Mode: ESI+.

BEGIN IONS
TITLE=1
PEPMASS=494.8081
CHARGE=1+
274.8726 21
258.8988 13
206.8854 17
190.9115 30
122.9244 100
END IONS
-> Likely inorganic or metal-containing ion. Estimated probability 0.80. tR 107 s.

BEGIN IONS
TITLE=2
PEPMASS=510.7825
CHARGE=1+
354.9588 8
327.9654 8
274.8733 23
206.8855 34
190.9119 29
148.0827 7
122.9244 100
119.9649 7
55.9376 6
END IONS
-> Likely inorganic or metal-containing ion. Estimated probability 0.80. tR 108 s.

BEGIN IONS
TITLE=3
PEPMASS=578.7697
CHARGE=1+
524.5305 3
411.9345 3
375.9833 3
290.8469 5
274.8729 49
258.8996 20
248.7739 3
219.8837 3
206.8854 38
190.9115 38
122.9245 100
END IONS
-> Likely inorganic or metal-containing ion. Estimated probability 0.80. tR 108 s.

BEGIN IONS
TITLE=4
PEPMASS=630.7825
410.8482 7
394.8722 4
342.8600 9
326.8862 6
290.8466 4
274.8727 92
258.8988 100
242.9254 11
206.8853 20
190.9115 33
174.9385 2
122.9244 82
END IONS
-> Likely inorganic or metal-containing ion. Estimated probability 0.80. tR 107 s.

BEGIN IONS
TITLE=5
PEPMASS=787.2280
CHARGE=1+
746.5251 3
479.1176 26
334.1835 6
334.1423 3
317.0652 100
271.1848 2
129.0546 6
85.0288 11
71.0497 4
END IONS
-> [M+H]+ of C34H42O21; a weak lead is COc1cc(-c2oc3cc(OC4OC(COC5OC(C)C(O)C(O)C5O)C(O)C(O)C4O)cc(O)c3c(=O)c2OC2OC(CO)C(O)C(O)C2O)ccc1O or something close to it. Class: Flavonoids. Estimated probability 0.53. tR 197 s.
Structure candidates for C34H42O21 [M+H]+, most likely first: COc1cc(-c2oc3cc(OC4OC(CO)C(O)C(O)C4O)cc(O)c3c(=O)c2OC2OC(COC3OC(C)C(O)C(O)C3O)C(O)C(O)C2O)ccc1O: 12% | COc1cc(-c2oc3cc(OC4OC(CO)C(O)C(O)C4O)cc(O)c3c(=O)c2OC2OC(CO)C(O)C(O)C2OC2OC(C)C(O)C(O)C2O)ccc1O: 6% | COc1cc(-c2oc3cc(OC4OC(COC5OC(C)C(O)C(O)C5O)C(O)C(O)C4O)cc(O)c3c(=O)c2OC2OC(CO)C(O)C(O)C2O)ccc1O: 5% | COc1ccc(-c2oc3cc(OC4OC(CO)C(O)C(O)C4O)cc(O)c3c(=O)c2OC2OC(COC3OC(C)C(O)C(O)C3O)C(O)C(O)C2O)cc1O: 5% | something else: 72%
Annotated peaks: 479.1176 C22H23O12+ | 317.0652 C16H13O7+ | 129.0546 C6H9O3+ | 85.0288 C4H5O2+ | 71.0497 C4H7O+

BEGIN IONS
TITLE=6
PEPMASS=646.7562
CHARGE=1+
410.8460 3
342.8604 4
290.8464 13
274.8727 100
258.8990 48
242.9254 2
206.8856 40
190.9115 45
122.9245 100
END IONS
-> Likely inorganic or metal-containing ion. Estimated probability 0.80. tR 107 s.

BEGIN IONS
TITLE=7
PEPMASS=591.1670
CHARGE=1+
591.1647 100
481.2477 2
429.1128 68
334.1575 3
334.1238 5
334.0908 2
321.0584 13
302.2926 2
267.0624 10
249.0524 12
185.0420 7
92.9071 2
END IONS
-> The ion is C26H32NaO14+. tR 216 s.

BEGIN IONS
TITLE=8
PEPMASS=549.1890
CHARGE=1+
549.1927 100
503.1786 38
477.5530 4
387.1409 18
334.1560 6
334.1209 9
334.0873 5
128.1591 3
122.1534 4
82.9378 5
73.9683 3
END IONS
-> Tentative composition C26H31N2O11+. The selected precursor is its M+2 isotope peak. Estimated probability 0.59. tR 218 s.

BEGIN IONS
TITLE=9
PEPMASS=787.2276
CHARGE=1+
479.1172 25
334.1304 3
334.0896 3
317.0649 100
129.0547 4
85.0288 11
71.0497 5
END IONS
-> [M+H]+ of C34H42O21; a weak lead is COc1cc(-c2oc3cc(OC4OC(COC5OC(C)C(O)C(O)C5O)C(O)C(O)C4O)cc(O)c3c(=O)c2OC2OC(CO)C(O)C(O)C2O)ccc1O or something close to it. Class: Flavonoids. Estimated probability 0.53. tR 125 s.
Structure candidates for C34H42O21 [M+H]+, most likely first: COc1cc(-c2oc3cc(OC4OC(CO)C(O)C(O)C4O)cc(O)c3c(=O)c2OC2OC(COC3OC(C)C(O)C(O)C3O)C(O)C(O)C2O)ccc1O: 12% | COc1cc(-c2oc3cc(OC4OC(CO)C(O)C(O)C4O)cc(O)c3c(=O)c2OC2OC(CO)C(O)C(O)C2OC2OC(C)C(O)C(O)C2O)ccc1O: 6% | COc1cc(-c2oc3cc(OC4OC(COC5OC(C)C(O)C(O)C5O)C(O)C(O)C4O)cc(O)c3c(=O)c2OC2OC(CO)C(O)C(O)C2O)ccc1O: 5% | COc1ccc(-c2oc3cc(OC4OC(CO)C(O)C(O)C4O)cc(O)c3c(=O)c2OC2OC(COC3OC(C)C(O)C(O)C3O)C(O)C(O)C2O)cc1O: 5% | something else: 72%
Annotated peaks: 479.1172 C22H23O12+ | 317.0649 C16H13O7+ | 85.0288 C4H5O2+ | 71.0497 C4H7O+

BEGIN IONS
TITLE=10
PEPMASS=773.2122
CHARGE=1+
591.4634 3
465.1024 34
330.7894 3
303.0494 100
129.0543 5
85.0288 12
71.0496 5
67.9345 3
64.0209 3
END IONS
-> C33H41O21+; most likely C33H40O21 as [M+H]+. No structure assigned. Class: Flavonoids. Estimated probability 1.00. tR 207 s.
Structure candidates for C33H40O21 [M+H]+, most likely first: CC1OC(OC2C(Oc3c(-c4ccc(O)c(O)c4)oc4cc(OC5OC(CO)C(O)C(O)C5O)cc(O)c4c3=O)OC(CO)C(O)C2O)C(O)C(O)C1O: 8% | CC1OC(OCC2OC(Oc3c(-c4ccc(O)cc4)oc4cc(O)c(OC5OC(CO)C(O)C(O)C5O)c(O)c4c3=O)C(O)C(O)C2O)C(O)C(O)C1O: 4% | CC1OC(OCC2OC(Oc3cc(O)c4c(=O)c(OC5OC(CO)C(O)C(O)C5O)c(-c5ccc(O)c(O)c5)oc4c3)C(O)C(O)C2O)C(O)C(O)C1O: 3% | something else: 85%
Annotated peaks: 465.1024 C21H21O12+ | 303.0494 C15H11O7+ | 129.0543 C6H9O3+ | 85.0288 C4H5O2+ | 71.0496 C4H7O+

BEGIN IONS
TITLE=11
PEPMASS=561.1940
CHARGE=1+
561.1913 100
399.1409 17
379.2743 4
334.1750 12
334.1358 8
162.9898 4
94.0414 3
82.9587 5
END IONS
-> Tentative composition C26H34NaO12+. Estimated probability 0.51. tR 198 s.
Annotated peaks: 561.1913 precursor | 399.1409 C20H24NaO7+ | 334.1750 C17H27NaO5+• | 94.0414 C6H6O+•

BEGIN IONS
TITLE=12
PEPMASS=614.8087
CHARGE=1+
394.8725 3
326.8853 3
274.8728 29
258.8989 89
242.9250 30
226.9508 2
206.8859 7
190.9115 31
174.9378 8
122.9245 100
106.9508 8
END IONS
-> Likely inorganic or metal-containing ion. Estimated probability 0.80. tR 107 s.

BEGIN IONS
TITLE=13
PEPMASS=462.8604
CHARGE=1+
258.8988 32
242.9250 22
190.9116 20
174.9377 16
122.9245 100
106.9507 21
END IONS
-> Likely inorganic or metal-containing ion. Estimated probability 0.80. tR 106 s.

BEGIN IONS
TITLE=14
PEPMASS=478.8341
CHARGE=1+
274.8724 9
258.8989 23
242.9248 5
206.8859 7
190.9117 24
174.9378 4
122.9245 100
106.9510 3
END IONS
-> Likely inorganic or metal-containing ion. Estimated probability 0.80. tR 108 s.

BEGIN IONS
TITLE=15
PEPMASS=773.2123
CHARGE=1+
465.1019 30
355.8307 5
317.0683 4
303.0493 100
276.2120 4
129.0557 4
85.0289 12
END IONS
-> C33H41O21+; most likely C33H40O21 as [M+H]+. No structure assigned. Class: Flavonoids. Estimated probability 1.00. tR 118 s.
Structure candidates for C33H40O21 [M+H]+, most likely first: CC1OC(OC2C(Oc3c(-c4ccc(O)c(O)c4)oc4cc(OC5OC(CO)C(O)C(O)C5O)cc(O)c4c3=O)OC(CO)C(O)C2O)C(O)C(O)C1O: 8% | CC1OC(OCC2OC(Oc3c(-c4ccc(O)cc4)oc4cc(O)c(OC5OC(CO)C(O)C(O)C5O)c(O)c4c3=O)C(O)C(O)C2O)C(O)C(O)C1O: 4% | CC1OC(OCC2OC(Oc3cc(O)c4c(=O)c(OC5OC(CO)C(O)C(O)C5O)c(-c5ccc(O)c(O)c5)oc4c3)C(O)C(O)C2O)C(O)C(O)C1O: 3% | something else: 85%
Annotated peaks: 465.1019 C21H21O12+ | 303.0493 C15H11O7+ | 85.0289 C4H5O2+

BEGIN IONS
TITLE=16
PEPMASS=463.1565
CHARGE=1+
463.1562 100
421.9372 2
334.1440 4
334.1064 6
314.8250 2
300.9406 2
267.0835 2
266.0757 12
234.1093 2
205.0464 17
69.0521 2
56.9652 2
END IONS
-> Tentatively COc1cc(C(O)C(CO)Oc2c(OC)cc(C(O)C(O)CO)cc2OC)ccc1O (C21H28O10, [M+Na]+). A better scan would help confirm this. Estimated probability 0.58. tR 214 s.
Structure candidates for C21H28O10 [M+Na]+, most likely first: COc1cc(C(O)C(CO)Oc2c(OC)cc(C(O)C(O)CO)cc2OC)ccc1O: 58% | something else: 42%
Annotated peaks: 463.1562 precursor | 267.0835 C11H16NaO6+ | 266.0757 C11H15NaO6+• | 205.0464 C9H10NaO4+

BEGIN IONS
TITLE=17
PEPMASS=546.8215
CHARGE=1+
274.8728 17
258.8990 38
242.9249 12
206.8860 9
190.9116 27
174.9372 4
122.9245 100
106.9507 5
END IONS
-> Likely inorganic or metal-containing ion. Estimated probability 0.80. tR 106 s.

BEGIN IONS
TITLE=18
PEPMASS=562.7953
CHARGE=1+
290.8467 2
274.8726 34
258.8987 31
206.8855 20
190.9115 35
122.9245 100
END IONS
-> Likely inorganic or metal-containing ion. Estimated probability 0.80. tR 107 s.

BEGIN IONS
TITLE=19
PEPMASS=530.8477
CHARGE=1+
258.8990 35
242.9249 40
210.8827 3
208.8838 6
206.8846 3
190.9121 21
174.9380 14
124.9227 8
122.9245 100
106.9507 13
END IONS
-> Likely inorganic or metal-containing ion. Estimated probability 0.80. tR 107 s.

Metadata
Source: Silphium terebinthinaceum
MS platform: Orbitrap Fusion
Run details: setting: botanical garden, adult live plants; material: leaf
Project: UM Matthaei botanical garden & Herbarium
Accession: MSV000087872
